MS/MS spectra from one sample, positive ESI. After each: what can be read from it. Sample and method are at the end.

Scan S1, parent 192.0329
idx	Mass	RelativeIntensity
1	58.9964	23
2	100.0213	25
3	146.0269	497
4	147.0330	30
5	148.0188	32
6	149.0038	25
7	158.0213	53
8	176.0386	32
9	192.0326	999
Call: Tentatively 2-methyl-1,3-thiazolidine-2,4-dicarboxylic acid, CC1(C(=O)O)NC(C(=O)O)CS1 (C6H9NO4S, [M+H]+). A better scan would help confirm this. Observed at 1.5 min.
Fragment ions: m/z 100.0213 C4H6NS+ | m/z 146.0269 C5H8NO2S+ | m/z 192.0326 C6H10NO4S+ precursor
Candidates for C6H9NO4S [M+H]+, with the chance of each: 2-methyl-1,3-thiazolidine-2,4-dicarboxylic acid, CC1(C(=O)O)NC(C(=O)O)CS1 0.55 | 2-(carboxymethyl)-1,3-thiazolidine-4-carboxylic acid, O=C(O)CC1NC(C(=O)O)CS1 0.06 | thiomorpholine-3,5-dicarboxylic acid, O=C(O)C1CSCC(C(=O)O)N1 0.05 | thiomorpholine-2,5-dicarboxylic acid, O=C(O)C1CSC(C(=O)O)CN1 0.05 | 2-methyl-1,3-thiazolidine-2,5-dicarboxylic acid, CC1(C(=O)O)NCC(C(=O)O)S1 0.03 | other 0.26

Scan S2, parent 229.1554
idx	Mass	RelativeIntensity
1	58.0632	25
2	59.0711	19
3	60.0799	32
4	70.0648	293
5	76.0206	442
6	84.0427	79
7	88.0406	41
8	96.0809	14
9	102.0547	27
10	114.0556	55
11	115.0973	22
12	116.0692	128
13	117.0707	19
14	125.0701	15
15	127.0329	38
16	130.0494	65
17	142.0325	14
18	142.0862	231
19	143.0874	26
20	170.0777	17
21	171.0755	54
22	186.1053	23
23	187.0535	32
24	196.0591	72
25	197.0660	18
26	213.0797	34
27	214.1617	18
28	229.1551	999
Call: Composition C11H21N2O3+; not identified further. Possibly formed in the source. Observed at 2.0 min.

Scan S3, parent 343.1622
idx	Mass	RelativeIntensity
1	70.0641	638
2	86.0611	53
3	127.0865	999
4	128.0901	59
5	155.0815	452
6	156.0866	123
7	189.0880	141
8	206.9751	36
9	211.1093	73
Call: By mass alone: 155.0815 C7H11N2O2+, 127.0865 C6H11N2O+. Observed at 2.1 min.

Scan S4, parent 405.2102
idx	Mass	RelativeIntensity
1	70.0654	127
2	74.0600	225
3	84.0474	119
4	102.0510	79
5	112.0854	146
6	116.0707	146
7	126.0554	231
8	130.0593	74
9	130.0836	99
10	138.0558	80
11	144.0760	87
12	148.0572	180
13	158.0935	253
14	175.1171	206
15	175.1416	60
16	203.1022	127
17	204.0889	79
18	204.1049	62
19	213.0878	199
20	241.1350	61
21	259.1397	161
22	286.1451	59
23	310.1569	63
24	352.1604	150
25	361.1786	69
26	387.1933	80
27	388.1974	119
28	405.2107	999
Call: By mass alone: 144.0760 C5H10N3O2+, 126.0554 C6H8NO2+, 116.0707 C5H10NO2+, 74.0600 C3H8NO+, 70.0654 C4H8N+. Observed at 2.2 min.

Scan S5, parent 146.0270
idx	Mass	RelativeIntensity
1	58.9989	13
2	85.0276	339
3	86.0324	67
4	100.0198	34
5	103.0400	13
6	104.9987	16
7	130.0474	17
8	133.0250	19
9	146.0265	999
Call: Composition C5H8NO2S+; not identified further. A better scan would help confirm this. Observed at 2.0 min.
Fragment ions: m/z 85.0276 C4H5O2+ | m/z 146.0265 C5H8NO2S+ precursor

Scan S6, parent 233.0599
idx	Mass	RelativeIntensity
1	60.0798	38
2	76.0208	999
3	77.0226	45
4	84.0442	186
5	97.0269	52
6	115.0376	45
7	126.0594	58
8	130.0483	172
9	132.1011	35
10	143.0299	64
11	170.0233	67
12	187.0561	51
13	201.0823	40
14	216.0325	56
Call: Ion formula probably C8H13N2O4S+. The call may need more than this one scan. Observed at 2.1 min.
Fragment ions: m/z 76.0208 C2H6NS+ | m/z 84.0442 C4H6NO+ | m/z 216.0325 C8H10NO4S+
Candidates, with the chance of each: gamma-Glutamylcysteine, NC(CCC(=O)NC(CS)C(=O)O)C(=O)O as [M+H-H2O]+ 0.30 | PyroGlu-Cys, O=C1CCC(C(=O)NC(CS)C(=O)O)N1 as [M+H]+ 0.04 | other 0.66

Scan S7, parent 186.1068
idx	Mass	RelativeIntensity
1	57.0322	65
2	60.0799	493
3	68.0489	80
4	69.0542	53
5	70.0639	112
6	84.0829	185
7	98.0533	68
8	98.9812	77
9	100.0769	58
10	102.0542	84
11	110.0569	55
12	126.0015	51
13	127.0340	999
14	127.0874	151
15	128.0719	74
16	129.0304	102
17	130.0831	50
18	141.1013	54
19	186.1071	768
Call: Composition C8H16N3S+; not identified further. A better scan would help confirm this. Some main peaks are unassigned, so the spectrum may be mixed. Observed at 1.5 min.

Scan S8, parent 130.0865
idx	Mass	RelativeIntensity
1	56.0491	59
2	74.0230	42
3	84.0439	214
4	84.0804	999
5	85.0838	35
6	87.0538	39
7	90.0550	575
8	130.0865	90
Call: Tentatively Pipecolic acid, O=C(O)C1CCCCN1 (C6H11NO2, [M+H]+). Observed at 1.6 min.
Fragment ions: m/z 56.0491 C3H6N+ | m/z 74.0230 C2H4NO2+ | m/z 84.0439 C4H6NO+ | m/z 84.0804 C5H10N+ | m/z 90.0550 C3H8NO2+ | m/z 130.0865 C6H12NO2+ precursor
Candidates for C6H11NO2 [M+H]+, with the chance of each: Pipecolic acid, O=C(O)C1CCCCN1 0.66 | other 0.34

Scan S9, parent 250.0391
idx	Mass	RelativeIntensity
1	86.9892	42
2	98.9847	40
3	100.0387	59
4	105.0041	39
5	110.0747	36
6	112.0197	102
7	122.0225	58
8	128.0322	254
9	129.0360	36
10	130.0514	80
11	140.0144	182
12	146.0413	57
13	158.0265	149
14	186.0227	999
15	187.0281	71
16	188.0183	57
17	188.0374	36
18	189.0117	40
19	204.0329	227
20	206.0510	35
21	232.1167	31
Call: Ion C8H12NO6S+, likely [M+H]+ of C8H11NO6S; structure open. Observed at 1.8 min.
Fragment ions: m/z 86.9892 C3H3OS+ | m/z 100.0387 C4H6NO2+ | m/z 158.0265 C6H8NO2S+ | m/z 186.0227 C7H8NO3S+ | m/z 188.0183 C6H6NO6+ | m/z 204.0329 C7H10NO4S+
Candidates for C8H11NO6S [M+H]+, with the chance of each: 2-(2-carboxyethyl)-1,3-thiazolidine-2,4-dicarboxylic acid, O=C(O)CCC1(C(=O)O)NC(C(=O)O)CS1 0.37 | other 0.63

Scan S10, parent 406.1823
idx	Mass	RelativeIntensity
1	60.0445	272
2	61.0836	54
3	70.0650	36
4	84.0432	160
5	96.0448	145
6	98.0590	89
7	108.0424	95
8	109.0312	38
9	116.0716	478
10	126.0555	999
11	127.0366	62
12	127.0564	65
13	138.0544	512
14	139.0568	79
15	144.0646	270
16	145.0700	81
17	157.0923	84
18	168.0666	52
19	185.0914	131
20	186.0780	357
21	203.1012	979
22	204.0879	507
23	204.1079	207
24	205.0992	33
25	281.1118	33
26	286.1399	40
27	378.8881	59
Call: Precursor loses C8H13NO5 to 203.1012. By mass alone: 144.0646 C6H10NO3+, 126.0555 C6H8NO2+, 96.0448 C5H6NO+, 60.0445 C2H6NO+. Observed at 2.0 min.

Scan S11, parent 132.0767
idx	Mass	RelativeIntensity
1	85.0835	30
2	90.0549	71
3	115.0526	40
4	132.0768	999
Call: Tentatively Creatine, CN(CC(=O)O)C(=N)N (C4H9N3O2, [M+H]+). A better scan would help confirm this. Observed at 1.8 min.
Fragment ions: m/z 90.0549 C3H8NO2+ | m/z 132.0768 C4H10N3O2+ precursor
Candidates for C4H9N3O2 [M+H]+, with the chance of each: Creatine, CN(CC(=O)O)C(=N)N 0.62 | other 0.38

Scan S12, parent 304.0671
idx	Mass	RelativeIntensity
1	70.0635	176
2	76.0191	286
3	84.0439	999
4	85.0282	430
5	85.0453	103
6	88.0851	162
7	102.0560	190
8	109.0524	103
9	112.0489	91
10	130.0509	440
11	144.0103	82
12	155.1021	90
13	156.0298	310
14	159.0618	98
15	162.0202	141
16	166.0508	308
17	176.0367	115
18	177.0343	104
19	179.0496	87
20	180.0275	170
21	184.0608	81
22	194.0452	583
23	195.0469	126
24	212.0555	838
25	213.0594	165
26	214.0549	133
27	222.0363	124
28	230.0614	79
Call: Ion C11H14NO9+, likely [M+H]+ of C11H13NO9; structure open. Class: Carboxylic acids and derivatives. Observed at 2.3 min.
Fragment ions: m/z 84.0439 C4H6NO+ | m/z 85.0282 C4H5O2+ | m/z 109.0524 C6H7NO+• | m/z 156.0298 C6H6NO4+ | m/z 184.0608 C8H10NO4+ | m/z 194.0452 C9H8NO4+ | m/z 212.0555 C9H10NO5+

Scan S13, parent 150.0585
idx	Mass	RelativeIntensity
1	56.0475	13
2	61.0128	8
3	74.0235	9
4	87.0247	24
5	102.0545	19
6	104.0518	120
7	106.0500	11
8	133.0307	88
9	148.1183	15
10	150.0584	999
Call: Composition C5H12NO2S+; not identified further. A better scan would help confirm this. Observed at 1.9 min.

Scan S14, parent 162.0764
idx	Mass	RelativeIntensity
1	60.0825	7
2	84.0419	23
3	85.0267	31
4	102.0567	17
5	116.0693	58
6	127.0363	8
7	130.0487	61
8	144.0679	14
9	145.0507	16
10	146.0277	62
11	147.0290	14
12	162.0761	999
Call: Composition C6H12NO4+; not identified further. Observed at 1.6 min.

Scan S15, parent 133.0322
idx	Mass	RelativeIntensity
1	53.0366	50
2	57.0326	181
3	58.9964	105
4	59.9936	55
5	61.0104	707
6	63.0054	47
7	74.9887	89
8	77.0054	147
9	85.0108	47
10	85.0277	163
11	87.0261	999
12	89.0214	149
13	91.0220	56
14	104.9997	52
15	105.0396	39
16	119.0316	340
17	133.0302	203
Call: Ion formula probably C5H9O2S+. The call may need more than this one scan. Observed at 1.9 min.
Fragment ions: m/z 57.0326 C3H5O+ | m/z 61.0104 C2H5S+ | m/z 77.0054 C2H5OS+ | m/z 85.0108 C4H5S+ | m/z 85.0277 C4H5O2+ | m/z 87.0261 C4H7S+ | m/z 91.0220 C3H7OS+ | m/z 104.9997 C3H5O2S+ | m/z 133.0302 C5H9O2S+ precursor
Candidates for C5H8O2S [M+H]+, with the chance of each: 3-methylsulfanyloxolan-2-one, CSC1CCOC1=O 0.31 | other 0.69

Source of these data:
Organism or sample type: Homo sapiens
Mass spectrometer: 6545 Q-TOF LC/MS
Sample: strain: A549; material: lung cancer cell lysate
Title: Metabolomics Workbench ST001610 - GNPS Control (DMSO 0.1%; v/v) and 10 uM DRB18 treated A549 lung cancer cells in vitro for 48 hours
